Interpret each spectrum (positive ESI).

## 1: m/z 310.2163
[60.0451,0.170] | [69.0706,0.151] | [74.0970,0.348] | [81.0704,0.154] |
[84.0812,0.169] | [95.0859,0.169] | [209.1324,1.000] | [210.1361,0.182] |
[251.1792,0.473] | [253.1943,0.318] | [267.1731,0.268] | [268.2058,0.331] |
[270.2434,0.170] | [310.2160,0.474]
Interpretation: C21H28NO+; most likely C21H27NO as [M+H]+. No structure assigned. Confidence 0.78. It comes off at 6.3 min.
Peak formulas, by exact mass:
- 60.0451: C2H6NO+
- 69.0706: C5H9+
- 74.0970: C4H12N+
- 81.0704: C6H9+
- 84.0812: C5H10N+
- 95.0859: C7H11+
- 209.1324: C16H17+
- 251.1792: C19H23+
- 268.2058: C19H26N+
- 310.2160: precursor

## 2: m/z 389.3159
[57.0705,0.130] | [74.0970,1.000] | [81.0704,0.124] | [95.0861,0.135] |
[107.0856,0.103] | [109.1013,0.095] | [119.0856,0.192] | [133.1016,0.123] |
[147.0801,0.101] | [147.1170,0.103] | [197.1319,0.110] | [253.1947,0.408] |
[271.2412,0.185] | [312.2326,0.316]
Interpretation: Ion formula probably C24H41N2O2+. Another ion of the same compound would help confirm this. Confidence 0.68. It comes off at 6.3 min.
Peak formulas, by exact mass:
- 57.0705: C4H9+
- 74.0970: C4H12N+
- 81.0704: C6H9+
- 95.0861: C7H11+
- 107.0856: C8H11+
- 109.1013: C8H13+
- 119.0856: C9H11+
- 147.0801: C10H11O+
- 197.1319: C15H17+
- 312.2326: C21H30NO+

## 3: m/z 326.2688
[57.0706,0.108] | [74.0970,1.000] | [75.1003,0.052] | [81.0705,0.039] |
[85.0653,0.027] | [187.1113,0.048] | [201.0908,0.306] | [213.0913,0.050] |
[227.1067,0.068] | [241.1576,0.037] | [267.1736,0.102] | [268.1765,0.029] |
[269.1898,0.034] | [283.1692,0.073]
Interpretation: Ion formula probably C19H36NO3+. A better scan would help confirm this. Confidence 0.78. It comes off at 6.4 min.
Peak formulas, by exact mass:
- 57.0706: C4H9+
- 74.0970: C4H12N+

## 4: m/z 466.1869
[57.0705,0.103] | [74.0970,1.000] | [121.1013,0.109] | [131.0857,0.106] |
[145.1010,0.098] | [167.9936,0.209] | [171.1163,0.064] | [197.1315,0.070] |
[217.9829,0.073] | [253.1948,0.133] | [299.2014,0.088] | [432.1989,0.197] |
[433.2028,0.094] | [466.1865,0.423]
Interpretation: Low-mass fragments fit 74.0970 C4H12N+. Tentative formulas, best first: C21H33NNaO7S+ 0.18. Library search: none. It comes off at 6.4 min.

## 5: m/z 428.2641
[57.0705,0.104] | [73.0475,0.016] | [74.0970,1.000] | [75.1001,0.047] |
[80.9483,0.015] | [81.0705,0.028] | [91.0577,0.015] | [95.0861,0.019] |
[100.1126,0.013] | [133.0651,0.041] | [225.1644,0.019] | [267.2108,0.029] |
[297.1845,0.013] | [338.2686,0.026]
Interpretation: Tentative formulas, best first: C22H38NO7+ 0.69. Assuming C22H38NO7+: peaks explained: 133.0651 C9H9O+, 57.0705 C4H9+. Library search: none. It comes off at 6.4 min.

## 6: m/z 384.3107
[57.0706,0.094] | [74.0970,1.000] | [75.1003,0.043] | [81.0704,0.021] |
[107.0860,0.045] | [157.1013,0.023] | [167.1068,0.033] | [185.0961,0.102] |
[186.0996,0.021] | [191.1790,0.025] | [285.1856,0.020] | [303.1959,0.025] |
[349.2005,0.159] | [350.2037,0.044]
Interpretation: Tentative formulas, best first: C22H42NO4+ 0.79. The first would be C22H41NO4 as [M+H]+. Assuming C22H42NO4+: peaks explained: 185.0961 C13H13O+, 107.0860 C8H11+, 74.0970 C4H12N+, 57.0706 C4H9+. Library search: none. It comes off at 6.4 min.

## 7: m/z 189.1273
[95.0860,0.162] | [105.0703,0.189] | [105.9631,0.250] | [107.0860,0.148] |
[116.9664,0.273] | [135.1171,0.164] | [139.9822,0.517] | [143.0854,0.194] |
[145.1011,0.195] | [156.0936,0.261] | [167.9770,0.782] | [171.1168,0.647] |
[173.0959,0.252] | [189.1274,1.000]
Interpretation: Ion formula probably C13H17O+. Confidence 0.77. It comes off at 6.6 min.
Peak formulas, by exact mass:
- 95.0860: C7H11+
- 105.0703: C8H9+
- 107.0860: C8H11+
- 143.0854: C11H11+
- 156.0936: C12H12+•
- 171.1168: C13H15+
- 173.0959: C12H13O+
- 189.1274: precursor

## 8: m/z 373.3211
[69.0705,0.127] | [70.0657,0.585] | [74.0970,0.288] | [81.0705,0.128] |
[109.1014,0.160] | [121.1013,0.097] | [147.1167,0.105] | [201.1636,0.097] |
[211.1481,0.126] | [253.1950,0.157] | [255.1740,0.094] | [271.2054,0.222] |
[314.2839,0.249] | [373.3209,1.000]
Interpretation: Tentative formulas, best first: C24H41N2O+ 0.64. The first would be C24H40N2O as [M+H]+. Assuming C24H41N2O+: assigned ions: 314.2839 C22H36N+, 271.2054 C19H27O+, 201.1636 C15H21+, 109.1014 C8H13+, 81.0705 C6H9+, 74.0970 C4H12N+, 70.0657 C4H8N+, 69.0705 C5H9+. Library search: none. It comes off at 6.6 min.

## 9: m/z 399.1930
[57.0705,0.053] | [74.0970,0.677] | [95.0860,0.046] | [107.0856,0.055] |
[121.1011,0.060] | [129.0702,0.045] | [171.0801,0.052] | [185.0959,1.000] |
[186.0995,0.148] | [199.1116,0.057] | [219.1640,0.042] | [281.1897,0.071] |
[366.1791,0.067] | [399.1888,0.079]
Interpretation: C22H32KO4+; most likely C22H32O4 as [M+K]+. No structure assigned. Another ion of the same compound would help confirm this. Confidence 0.85. It comes off at 6.6 min.
Peak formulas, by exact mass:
- 57.0705: C4H9+
- 95.0860: C7H11+
- 107.0856: C8H11+
- 129.0702: C10H9+
- 171.0801: C12H11O+
- 185.0959: C13H13O+
- 199.1116: C14H15O+
- 281.1897: C20H25O+

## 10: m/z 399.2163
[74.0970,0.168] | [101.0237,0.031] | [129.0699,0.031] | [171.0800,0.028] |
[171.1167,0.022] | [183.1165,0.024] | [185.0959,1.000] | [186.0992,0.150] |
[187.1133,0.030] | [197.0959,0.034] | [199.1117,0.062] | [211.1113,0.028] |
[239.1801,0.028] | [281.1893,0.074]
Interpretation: C24H31O5+; most likely C24H30O5 as [M+H]+. No structure assigned. Confidence 0.73. It comes off at 6.6 min.
Peak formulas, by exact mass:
- 185.0959: C13H13O+
- 199.1117: C14H15O+
Candidates, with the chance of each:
- C=C(C)c1ccc2c(c1)C(=O)CC1C(C)(COC(=O)CCC(=O)O)CCCC21C as [M+H]+ (in silico) 11%
- Abiesadine r, CC(C)(O)c1ccc2c(c1)C(=O)CC1C(C)(COC(=O)CCC(=O)O)CCCC21C as [M+H-H2O]+ 10%
- CC(=O)c1ccc2c(c1)C=CC1C(C)(CCOC(=O)CCC(=O)O)CCCC21C as [M+H]+ (in silico) 3%
- none of these 76%

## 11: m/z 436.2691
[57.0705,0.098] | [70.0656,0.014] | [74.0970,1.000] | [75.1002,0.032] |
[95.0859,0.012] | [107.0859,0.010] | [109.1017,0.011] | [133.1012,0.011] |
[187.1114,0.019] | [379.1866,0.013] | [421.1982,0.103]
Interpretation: Ion formula C24H38NO6+; adduct and structure open. Likely class: Prenol lipids. A better scan would help confirm this. Confidence 0.97. It comes off at 6.6 min.
Peak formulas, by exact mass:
- 57.0705: C4H9+

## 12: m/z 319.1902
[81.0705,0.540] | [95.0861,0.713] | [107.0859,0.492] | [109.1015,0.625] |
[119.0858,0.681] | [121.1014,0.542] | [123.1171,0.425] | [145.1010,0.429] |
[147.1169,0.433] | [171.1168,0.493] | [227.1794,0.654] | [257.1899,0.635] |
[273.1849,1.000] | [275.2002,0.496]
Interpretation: C19H27O4+; most likely C19H26O4 as [M+H]+. No structure assigned. Confidence 0.72. It comes off at 6.7 min.
Peak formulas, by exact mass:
- 81.0705: C6H9+
- 95.0861: C7H11+
- 107.0859: C8H11+
- 109.1015: C8H13+
- 119.0858: C9H11+
- 171.1168: C13H15+
- 227.1794: C17H23+
- 257.1899: C18H25O+
- 273.1849: C18H25O2+
- 275.2002: C18H27O2+

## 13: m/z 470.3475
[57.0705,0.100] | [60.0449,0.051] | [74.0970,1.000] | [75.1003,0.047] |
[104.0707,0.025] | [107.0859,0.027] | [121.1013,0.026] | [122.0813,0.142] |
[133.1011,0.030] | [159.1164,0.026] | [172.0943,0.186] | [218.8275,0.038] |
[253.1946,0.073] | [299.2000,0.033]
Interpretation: Tentative formulas, best first: C26H48NO6+ 0.70. Assuming C26H48NO6+: fragment formulas: 253.1946 C19H25+, 57.0705 C4H9+. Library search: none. It comes off at 6.7 min.

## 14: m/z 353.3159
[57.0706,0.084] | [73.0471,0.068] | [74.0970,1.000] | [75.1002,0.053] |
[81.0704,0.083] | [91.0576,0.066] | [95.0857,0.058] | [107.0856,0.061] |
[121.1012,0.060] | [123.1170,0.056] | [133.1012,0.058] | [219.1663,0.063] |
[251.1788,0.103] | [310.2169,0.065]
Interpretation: Ion formula probably C21H41N2O2+. Confidence 0.58. It comes off at 6.7 min.
Peak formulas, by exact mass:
- 57.0706: C4H9+
- 74.0970: C4H12N+
- 81.0704: C6H9+
- 95.0857: C7H11+
- 107.0856: C8H11+

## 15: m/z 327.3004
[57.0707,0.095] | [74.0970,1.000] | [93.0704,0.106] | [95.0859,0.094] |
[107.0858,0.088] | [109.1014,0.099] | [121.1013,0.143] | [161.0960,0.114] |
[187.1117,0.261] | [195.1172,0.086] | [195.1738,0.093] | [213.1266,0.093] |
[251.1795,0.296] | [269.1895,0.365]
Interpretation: Ion formula C19H39N2O2+; adduct and structure open. A better scan would help confirm this. Confidence 0.97. It comes off at 6.7 min.
Peak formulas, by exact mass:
- 57.0707: C4H9+
- 74.0970: C4H12N+
- 93.0704: C7H9+
- 95.0859: C7H11+
- 107.0858: C8H11+
- 109.1014: C8H13+
- 161.0960: C11H13O+
- 195.1738: C13H23O+

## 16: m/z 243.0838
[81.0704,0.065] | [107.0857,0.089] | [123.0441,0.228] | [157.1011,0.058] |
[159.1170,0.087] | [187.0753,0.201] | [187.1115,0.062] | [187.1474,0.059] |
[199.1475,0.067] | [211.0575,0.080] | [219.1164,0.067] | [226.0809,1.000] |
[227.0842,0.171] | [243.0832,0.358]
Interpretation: Tentative formulas, best first: C15H15OS+ 0.76. Assuming C15H15OS+: peaks explained: 211.0575 C14H11S+, 157.1011 C12H13+, 107.0857 C8H11+, 81.0704 C6H9+. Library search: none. It comes off at 6.9 min.

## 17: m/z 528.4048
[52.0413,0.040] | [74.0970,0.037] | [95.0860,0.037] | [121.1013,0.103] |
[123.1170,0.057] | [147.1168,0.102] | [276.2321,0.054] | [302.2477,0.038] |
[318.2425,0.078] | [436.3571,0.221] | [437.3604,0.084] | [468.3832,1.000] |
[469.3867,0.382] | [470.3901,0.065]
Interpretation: Ion formula probably C33H54NO4+. Confidence 0.78. It comes off at 6.9 min.
Peak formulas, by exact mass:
- 276.2321: C18H30NO+
- 318.2425: C20H32NO2+
- 436.3571: C30H46NO+
- 468.3832: C31H50NO2+

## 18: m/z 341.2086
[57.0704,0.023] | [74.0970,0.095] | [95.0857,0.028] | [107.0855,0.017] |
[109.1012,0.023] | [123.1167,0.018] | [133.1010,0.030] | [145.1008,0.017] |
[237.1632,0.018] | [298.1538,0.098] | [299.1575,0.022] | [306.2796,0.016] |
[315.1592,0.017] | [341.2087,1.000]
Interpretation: Ion formula probably C20H30NaO3+. Confidence 0.69. It comes off at 6.9 min.
Peak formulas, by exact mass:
- 57.0704: C4H9+
- 95.0857: C7H11+
- 107.0855: C8H11+
- 109.1012: C8H13+
- 237.1632: C18H21+
- 298.1538: C17H23NaO3+•
- 341.2087: precursor
Candidates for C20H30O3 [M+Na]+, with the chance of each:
- Oxymesterone, CC12CCC(=O)C(O)=C1CCC1C2CCC2(C)C1CCC2(C)O 25%
- none of these 75%

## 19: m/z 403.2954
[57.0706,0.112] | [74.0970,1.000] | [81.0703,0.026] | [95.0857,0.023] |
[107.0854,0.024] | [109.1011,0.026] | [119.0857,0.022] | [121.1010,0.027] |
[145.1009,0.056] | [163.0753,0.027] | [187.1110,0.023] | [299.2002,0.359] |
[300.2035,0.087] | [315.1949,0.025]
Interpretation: Ion formula probably C24H39N2O3+. Another ion of the same compound would help confirm this. Confidence 0.80. It comes off at 6.9 min.
Peak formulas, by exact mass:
- 57.0706: C4H9+
- 74.0970: C4H12N+
- 299.2002: C20H27O2+

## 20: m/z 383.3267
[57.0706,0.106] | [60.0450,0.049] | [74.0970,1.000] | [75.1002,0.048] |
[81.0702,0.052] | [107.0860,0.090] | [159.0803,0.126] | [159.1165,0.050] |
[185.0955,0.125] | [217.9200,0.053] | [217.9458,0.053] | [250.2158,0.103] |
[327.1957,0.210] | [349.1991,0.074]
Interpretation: Low-mass fragments fit 159.0803 C11H11O+, 107.0860 C8H11+, 81.0702 C6H9+, 74.0970 C4H12N+. Tentative formulas, best first: C22H43N2O3+ 0.35. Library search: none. It comes off at 7.0 min.

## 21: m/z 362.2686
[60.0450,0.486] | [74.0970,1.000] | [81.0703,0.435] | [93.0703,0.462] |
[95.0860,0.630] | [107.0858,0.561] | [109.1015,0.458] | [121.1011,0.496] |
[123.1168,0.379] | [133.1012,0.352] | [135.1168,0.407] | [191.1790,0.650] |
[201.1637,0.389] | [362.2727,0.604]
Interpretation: Low-mass fragments fit 109.1015 C8H13+, 107.0858 C8H11+, 95.0860 C7H11+, 93.0703 C7H9+, 81.0703 C6H9+, 74.0970 C4H12N+. No formula scored well. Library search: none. It comes off at 7.1 min.

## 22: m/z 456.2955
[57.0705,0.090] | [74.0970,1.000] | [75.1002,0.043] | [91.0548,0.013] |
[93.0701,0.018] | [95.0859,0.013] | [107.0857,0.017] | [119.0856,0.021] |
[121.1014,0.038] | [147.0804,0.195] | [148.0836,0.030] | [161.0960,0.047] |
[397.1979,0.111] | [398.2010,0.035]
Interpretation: Ion formula probably C24H42NO7+. Another ion of the same compound would help confirm this. Confidence 0.87. It comes off at 7.1 min.
Peak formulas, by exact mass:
- 57.0705: C4H9+
- 74.0970: C4H12N+
- 147.0804: C10H11O+
- 161.0960: C11H13O+

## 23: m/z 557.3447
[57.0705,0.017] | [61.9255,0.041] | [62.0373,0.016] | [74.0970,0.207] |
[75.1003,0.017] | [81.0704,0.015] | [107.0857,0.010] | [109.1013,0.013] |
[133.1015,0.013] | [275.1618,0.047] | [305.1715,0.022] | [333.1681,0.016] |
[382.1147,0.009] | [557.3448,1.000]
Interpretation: Ion formula probably C31H50NaO7+. Another ion of the same compound would help confirm this. It comes off at 7.2 min.

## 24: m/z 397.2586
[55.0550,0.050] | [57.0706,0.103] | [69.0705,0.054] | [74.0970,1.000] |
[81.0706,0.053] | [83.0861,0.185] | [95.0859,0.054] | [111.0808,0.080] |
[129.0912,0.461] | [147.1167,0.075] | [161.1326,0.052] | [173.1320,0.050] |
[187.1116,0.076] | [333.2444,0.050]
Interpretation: Ion formula probably C22H37O6+. Some main peaks are unassigned, so the spectrum may be mixed. It comes off at 7.2 min.

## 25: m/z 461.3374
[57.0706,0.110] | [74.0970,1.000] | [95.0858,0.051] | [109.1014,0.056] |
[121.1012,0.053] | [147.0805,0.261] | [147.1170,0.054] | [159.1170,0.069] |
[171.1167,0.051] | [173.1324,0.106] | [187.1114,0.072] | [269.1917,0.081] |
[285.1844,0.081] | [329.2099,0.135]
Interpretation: Ion formula probably C27H45N2O4+. Confidence 0.53. It comes off at 7.3 min.
Peak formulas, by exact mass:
- 57.0706: C4H9+
- 74.0970: C4H12N+
- 95.0858: C7H11+
- 109.1014: C8H13+
- 147.0805: C10H11O+
- 171.1167: C13H15+
- 187.1114: C13H15O+
- 285.1844: C19H25O2+

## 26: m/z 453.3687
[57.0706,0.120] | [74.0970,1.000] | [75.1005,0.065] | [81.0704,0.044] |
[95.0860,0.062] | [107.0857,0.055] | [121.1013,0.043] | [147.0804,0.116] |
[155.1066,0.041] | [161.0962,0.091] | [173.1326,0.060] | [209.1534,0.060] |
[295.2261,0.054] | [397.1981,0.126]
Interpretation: Ion formula probably C26H49N2O4+. Another ion of the same compound would help confirm this. Confidence 0.61. It comes off at 7.3 min.
Peak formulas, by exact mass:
- 57.0706: C4H9+
- 74.0970: C4H12N+
- 81.0704: C6H9+
- 95.0860: C7H11+
- 107.0857: C8H11+
- 147.0804: C10H11O+
- 155.1066: C9H15O2+
- 161.0962: C11H13O+
- 209.1534: C13H21O2+

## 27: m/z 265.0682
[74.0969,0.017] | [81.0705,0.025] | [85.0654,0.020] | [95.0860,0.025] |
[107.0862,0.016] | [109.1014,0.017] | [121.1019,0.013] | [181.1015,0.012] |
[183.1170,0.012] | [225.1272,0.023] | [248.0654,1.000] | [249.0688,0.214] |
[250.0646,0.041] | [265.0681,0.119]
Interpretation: Tentative formulas, best first: C17H13OS+ 0.89. The first would be C17H12OS as [M+H]+. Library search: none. It comes off at 7.3 min.

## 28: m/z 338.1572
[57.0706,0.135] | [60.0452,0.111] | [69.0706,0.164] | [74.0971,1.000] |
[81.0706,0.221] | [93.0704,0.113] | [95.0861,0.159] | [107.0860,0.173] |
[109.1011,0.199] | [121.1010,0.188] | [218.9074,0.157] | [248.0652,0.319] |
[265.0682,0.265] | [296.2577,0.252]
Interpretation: Low-mass fragments fit 109.1011 C8H13+, 107.0860 C8H11+, 95.0861 C7H11+, 93.0704 C7H9+. No formula scored well. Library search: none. It comes off at 7.4 min.

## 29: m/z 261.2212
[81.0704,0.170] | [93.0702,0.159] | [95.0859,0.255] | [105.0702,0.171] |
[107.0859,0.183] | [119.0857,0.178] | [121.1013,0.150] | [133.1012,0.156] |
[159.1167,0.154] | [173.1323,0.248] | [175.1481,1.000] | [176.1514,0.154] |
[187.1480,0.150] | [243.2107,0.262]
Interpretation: Ion formula C18H29O+; adduct and structure open. A better scan would help confirm this. Confidence 0.98. It comes off at 7.4 min.
Peak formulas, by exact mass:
- 81.0704: C6H9+
- 93.0702: C7H9+
- 95.0859: C7H11+
- 105.0702: C8H9+
- 107.0859: C8H11+
- 119.0857: C9H11+
- 175.1481: C13H19+
- 187.1480: C14H19+
- 243.2107: C18H27+

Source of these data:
Source given for the study: environmental samples
Acquired on: Q Exactive HF
Preparation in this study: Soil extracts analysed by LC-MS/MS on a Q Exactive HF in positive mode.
Method: positive mode LC-MS/MS, Q Exactive HF
Setting: forest
Material: forest soil
Project: Tuebingen Forest Soil Meta-Metabolome
Accession: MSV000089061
